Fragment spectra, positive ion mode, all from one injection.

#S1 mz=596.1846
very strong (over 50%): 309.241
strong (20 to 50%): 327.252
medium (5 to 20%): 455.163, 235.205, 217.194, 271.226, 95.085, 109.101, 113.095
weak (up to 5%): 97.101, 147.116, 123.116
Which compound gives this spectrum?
Mass differences fit C2H8NO4P to 455.163. Fragments with one fitting formula: 113.095 C7H13O+, 109.101 C8H13+, 95.085 C7H11+. Observed at 7.9 min.

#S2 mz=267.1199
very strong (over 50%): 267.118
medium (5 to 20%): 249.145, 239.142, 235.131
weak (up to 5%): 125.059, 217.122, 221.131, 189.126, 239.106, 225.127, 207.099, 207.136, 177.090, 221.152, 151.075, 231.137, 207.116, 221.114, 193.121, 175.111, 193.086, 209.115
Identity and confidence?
Ion formula probably C12H20NaO5+. The call may need more than this one scan. Observed at 6.1 min.

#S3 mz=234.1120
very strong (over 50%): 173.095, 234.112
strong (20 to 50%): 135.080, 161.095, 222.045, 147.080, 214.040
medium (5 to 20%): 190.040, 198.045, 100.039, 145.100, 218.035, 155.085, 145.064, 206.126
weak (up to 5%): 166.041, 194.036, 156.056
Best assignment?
Likely formula C13H15NO3 ([M+H]+, ion C13H16NO3+). Class: Phenol ethers. Estimated probability 0.87. Observed at 7.0 min.
Annotated peaks: 234.112 C13H16NO3+ precursor; 173.095 C12H13O+; 161.095 C11H13O+; 155.085 C12H11+; 147.080 C10H11O+; 145.100 C11H13+; 145.064 C10H9O+; 135.080 C9H11O+; 100.039 C4H6NO2+

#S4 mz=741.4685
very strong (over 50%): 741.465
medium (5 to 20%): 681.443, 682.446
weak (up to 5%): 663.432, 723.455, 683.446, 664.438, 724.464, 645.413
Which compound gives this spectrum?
Mass differences fit H2O to 723.455, C2H4O2 to 681.443. Observed at 7.8 min.

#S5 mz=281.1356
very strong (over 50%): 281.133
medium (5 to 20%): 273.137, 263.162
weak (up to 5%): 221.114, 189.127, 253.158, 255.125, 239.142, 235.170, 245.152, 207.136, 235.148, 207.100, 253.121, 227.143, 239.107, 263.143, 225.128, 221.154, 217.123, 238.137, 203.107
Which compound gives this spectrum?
Mass differences fit C2H4O2 to 221.114. Observed at 6.7 min.

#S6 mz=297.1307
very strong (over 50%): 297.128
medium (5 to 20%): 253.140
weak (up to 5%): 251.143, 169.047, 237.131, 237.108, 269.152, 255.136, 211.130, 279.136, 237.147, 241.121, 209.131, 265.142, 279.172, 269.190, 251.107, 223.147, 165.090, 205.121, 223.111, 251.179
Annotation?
Ion formula probably C13H22NaO6+. Observed at 7.3 min.

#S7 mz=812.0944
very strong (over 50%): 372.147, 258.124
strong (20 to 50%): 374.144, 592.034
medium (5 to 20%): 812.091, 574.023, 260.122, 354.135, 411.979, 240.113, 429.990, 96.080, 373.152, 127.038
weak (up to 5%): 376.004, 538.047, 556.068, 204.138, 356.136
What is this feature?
Fragments with one fitting formula: 127.038 C6H7O3+, 96.080 C6H10N+. Observed at 6.1 min.

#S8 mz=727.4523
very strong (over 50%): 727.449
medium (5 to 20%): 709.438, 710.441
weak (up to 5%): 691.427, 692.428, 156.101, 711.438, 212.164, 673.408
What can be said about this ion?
Likely formula C41H62N2O9 ([M+H]+, ion C41H63N2O9+). Estimated probability 0.76. Observed at 7.3 min.
Annotated peaks: 727.449 C41H63N2O9+ precursor; 709.438 C41H61N2O8+; 691.427 C41H59N2O7+; 212.164 C12H22NO2+; 156.101 C8H14NO2+

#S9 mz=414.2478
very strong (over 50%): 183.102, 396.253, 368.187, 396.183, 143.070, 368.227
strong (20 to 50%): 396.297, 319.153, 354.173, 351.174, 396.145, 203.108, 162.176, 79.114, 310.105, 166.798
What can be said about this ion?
Ion formula probably C21H36NO7+. A better scan would help confirm this. Observed at 6.2 min.

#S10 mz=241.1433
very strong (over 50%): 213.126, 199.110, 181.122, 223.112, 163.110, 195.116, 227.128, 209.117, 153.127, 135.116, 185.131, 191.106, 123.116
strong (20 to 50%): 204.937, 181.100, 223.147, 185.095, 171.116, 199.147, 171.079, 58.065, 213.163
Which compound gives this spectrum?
Composition C13H21O4+; not identified further. A better scan would help confirm this. Observed at 8.0 min.

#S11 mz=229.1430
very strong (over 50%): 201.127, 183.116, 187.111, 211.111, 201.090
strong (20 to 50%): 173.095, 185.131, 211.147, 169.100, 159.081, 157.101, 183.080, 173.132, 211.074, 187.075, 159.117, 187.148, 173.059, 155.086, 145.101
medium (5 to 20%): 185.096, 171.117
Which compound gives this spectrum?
Composition C12H21O4+; not identified further. A better scan would help confirm this. Observed at 6.0 min.

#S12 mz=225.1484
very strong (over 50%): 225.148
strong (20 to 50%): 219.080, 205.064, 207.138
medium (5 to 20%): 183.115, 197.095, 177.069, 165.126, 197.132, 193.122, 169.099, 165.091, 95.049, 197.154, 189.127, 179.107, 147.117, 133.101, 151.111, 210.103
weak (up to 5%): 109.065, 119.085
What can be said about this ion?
Likely formula C13H20O3 ([M+H]+, ion C13H21O3+). Observed at 7.5 min.

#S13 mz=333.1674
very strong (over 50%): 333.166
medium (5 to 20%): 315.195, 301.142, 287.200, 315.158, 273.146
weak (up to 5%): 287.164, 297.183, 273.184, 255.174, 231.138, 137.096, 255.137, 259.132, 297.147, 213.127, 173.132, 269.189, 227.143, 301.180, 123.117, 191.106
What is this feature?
Reads as calcium adduct ion (CaC17H29N2S+). Estimated probability 0.53. Observed at 7.9 min.

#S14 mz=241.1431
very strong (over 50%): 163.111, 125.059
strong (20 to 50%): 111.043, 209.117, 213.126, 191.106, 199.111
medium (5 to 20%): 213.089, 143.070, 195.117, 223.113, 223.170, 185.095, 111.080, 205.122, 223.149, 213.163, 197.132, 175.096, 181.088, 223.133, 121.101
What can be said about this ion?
Likely formula C13H20O4 ([M+H]+, ion C13H21O4+). Estimated probability 0.81. Observed at 5.9 min.
Annotated peaks: 223.133 C13H19O3+; 209.117 C12H17O3+; 191.106 C12H15O2+; 175.096 C8H15O4+; 163.111 C11H15O+; 143.070 C7H11O3+; 125.059 C7H9O2+; 121.101 C9H13+; 111.080 C7H11O+; 111.043 C6H7O2+

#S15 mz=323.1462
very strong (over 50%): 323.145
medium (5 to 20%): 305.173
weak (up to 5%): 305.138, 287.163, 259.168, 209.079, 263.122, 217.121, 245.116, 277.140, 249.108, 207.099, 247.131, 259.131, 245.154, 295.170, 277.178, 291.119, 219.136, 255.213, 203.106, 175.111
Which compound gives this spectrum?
Ion formula probably C15H24NaO6+. Estimated probability 0.57. Observed at 6.1 min.
Annotated peaks: 323.145 C15H24NaO6+ precursor; 291.119 C14H20NaO5+; 277.140 C14H22NaO4+; 249.108 C12H18NaO4+; 247.131 C15H19O3+; 245.116 C15H17O3+; 219.136 C14H19O2+; 217.121 C14H17O2+; 209.079 C11H13O4+; 207.099 C10H16NaO3+; 203.106 C13H15O2+; 175.111 C12H15O+

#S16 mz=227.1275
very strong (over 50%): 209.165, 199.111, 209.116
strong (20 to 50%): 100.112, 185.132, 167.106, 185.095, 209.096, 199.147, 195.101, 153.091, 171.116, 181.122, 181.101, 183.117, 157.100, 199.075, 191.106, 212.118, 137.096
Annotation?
Composition C12H19O4+; not identified further. A better scan would help confirm this. Observed at 7.2 min.

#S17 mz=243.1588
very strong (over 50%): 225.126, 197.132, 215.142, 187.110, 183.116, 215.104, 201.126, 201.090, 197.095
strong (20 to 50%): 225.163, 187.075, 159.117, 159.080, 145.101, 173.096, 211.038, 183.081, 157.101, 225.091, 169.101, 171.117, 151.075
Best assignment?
Composition C13H23O4+; not identified further. Another ion of the same compound would help confirm this. Observed at 6.8 min.

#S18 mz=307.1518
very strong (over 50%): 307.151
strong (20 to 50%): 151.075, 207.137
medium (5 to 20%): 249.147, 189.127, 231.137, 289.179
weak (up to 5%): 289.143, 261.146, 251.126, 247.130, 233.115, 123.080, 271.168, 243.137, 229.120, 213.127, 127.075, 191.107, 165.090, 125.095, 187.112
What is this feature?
Ion formula probably C15H24NaO5+. Estimated probability 0.64. Observed at 6.3 min.
Annotated peaks: 307.151 C15H24NaO5+ precursor; 251.126 C14H19O4+; 249.147 C15H21O3+; 233.115 C14H17O3+; 231.137 C15H19O2+; 213.127 C15H17O+; 207.137 C13H19O2+; 189.127 C13H17O+; 187.112 C13H15O+; 165.090 C10H13O2+; 151.075 C9H11O2+; 127.075 C7H11O2+; 125.095 C8H13O+; 123.080 C8H11O+

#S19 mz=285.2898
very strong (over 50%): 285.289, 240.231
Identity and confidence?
[M+H]+ of C17H36N2O; a weak lead is N-[3-(Dimethylamino)propyl]dodecanamide, CCCCCCCCCCCC(=O)NCCCN(C)C or something close to it. Class: Fatty Acyls. Estimated probability 0.66. Observed at 7.4 min.
Ranked candidates for C17H36N2O [M+H]+: N-[3-(Dimethylamino)propyl]dodecanamide, CCCCCCCCCCCC(=O)NCCCN(C)C (0.66); none of these (0.34)
Annotated peaks: 285.289 C17H37N2O+ precursor; 240.231 C15H30NO+

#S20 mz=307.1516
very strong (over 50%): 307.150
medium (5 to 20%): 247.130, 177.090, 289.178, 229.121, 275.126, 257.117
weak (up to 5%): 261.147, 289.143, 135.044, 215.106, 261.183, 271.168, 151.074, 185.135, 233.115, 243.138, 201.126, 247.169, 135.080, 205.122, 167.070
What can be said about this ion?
Ion formula probably C15H24NaO5+. Estimated probability 0.83. Observed at 6.8 min.
Annotated peaks: 307.150 C15H24NaO5+ precursor; 247.130 C13H20NaO3+; 229.121 C15H17O2+; 215.106 C14H15O2+; 205.122 C13H17O2+; 201.126 C14H17O+; 177.090 C11H13O2+; 167.070 C9H11O3+; 151.074 C9H11O2+; 135.080 C9H11O+; 135.044 C8H7O2+

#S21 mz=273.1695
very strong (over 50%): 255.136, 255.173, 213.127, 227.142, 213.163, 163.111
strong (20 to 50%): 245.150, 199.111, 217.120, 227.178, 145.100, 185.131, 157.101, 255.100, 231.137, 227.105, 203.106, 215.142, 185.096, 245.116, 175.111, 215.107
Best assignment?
No annotation. Observed at 7.4 min.

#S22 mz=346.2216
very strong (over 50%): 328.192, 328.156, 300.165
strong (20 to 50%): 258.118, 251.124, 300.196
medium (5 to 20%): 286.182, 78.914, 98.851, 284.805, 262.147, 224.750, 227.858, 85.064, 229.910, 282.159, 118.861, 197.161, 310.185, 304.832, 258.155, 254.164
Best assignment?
Ion formula probably C17H32NO6+. Another ion of the same compound would help confirm this. Observed at 6.6 min.

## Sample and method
Source given for the study: environmental samples
Acquired on: LTQ Orbitrap Elite
Sample metadata: setting: pier ocean water; extract: PPL solid-phase extraction; method: LC-MS/MS positive mode, LTQ Orbitrap Elite; material: seawater or river water; latitude and longitude as deposited: 32.87 N, 117.26 W
Data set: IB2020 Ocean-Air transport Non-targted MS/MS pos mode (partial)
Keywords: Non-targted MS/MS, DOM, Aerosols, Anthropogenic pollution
